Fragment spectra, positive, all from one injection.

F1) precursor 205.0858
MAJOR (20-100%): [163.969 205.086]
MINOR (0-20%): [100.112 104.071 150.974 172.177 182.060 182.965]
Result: Small ions: 100.112 C6H14N+. It comes off at 19.7 min.

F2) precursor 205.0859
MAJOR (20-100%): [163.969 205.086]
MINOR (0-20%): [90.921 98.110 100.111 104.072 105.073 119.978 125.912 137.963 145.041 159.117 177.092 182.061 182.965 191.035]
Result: Small ions: 100.111 C6H14N+. It comes off at 21.6 min.

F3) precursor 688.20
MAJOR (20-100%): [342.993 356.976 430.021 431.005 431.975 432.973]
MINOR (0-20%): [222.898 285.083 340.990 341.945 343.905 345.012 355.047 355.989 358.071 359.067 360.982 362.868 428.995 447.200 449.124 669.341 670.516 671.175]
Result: Not annotated. It comes off at 21.5 min.

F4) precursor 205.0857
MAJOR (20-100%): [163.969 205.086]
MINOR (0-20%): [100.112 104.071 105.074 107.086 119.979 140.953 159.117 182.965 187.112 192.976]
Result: Small ions: 107.086 C8H11+, 100.112 C6H14N+. It comes off at 22.8 min.

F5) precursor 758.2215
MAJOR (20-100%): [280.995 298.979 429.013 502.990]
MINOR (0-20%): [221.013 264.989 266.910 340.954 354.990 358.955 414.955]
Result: Likely siloxane background ion. A better scan would help confirm this. It comes off at 22.6 min.

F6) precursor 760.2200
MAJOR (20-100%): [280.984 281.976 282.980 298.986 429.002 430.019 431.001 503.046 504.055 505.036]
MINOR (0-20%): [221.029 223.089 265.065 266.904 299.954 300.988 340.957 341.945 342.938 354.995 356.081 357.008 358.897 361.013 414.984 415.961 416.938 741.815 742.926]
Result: Likely siloxane background ion. A better scan would help confirm this. It comes off at 22.6 min.

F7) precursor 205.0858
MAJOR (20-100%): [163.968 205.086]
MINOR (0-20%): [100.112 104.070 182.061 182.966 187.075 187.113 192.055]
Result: Small ions: 100.112 C6H14N+. It comes off at 20.7 min.

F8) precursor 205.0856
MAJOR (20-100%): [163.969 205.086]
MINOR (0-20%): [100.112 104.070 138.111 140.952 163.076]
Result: Small ions: 100.112 C6H14N+. It comes off at 20.2 min.

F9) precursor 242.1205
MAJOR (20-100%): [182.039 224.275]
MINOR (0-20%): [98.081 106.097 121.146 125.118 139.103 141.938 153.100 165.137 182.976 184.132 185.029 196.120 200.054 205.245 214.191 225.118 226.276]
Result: Not annotated. It comes off at 20.1 min.

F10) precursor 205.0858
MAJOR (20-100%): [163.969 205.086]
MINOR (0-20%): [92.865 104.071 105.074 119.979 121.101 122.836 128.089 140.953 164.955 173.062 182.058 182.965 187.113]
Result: Not annotated. It comes off at 21.9 min.

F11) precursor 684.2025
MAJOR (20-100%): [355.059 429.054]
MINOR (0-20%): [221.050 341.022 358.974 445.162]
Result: Likely siloxane background ion. A better scan would help confirm this. It comes off at 21.7 min.

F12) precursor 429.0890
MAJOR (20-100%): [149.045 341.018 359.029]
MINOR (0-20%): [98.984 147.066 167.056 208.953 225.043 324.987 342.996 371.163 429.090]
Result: Likely siloxane background ion. It comes off at 21.6 min.

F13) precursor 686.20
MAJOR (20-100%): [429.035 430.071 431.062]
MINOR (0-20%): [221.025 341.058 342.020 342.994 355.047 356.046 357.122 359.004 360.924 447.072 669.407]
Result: Likely siloxane background ion. A better scan would help confirm this. It comes off at 21.5 min.

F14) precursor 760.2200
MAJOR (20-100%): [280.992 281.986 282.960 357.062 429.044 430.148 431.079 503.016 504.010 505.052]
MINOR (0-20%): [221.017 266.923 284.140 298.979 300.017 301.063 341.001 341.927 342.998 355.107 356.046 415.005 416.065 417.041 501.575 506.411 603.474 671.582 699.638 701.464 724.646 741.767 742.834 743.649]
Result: Likely siloxane background ion. A better scan would help confirm this. It comes off at 22.7 min.

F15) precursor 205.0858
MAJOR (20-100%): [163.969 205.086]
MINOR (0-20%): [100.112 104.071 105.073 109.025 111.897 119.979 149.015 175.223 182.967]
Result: Small ions: 100.112 C6H14N+. It comes off at 22.4 min.

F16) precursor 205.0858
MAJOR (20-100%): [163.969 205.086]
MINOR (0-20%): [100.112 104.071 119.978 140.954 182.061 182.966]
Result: Small ions: 100.112 C6H14N+. It comes off at 19.8 min.

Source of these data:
MS platform: LTQ Velos ETD
Sample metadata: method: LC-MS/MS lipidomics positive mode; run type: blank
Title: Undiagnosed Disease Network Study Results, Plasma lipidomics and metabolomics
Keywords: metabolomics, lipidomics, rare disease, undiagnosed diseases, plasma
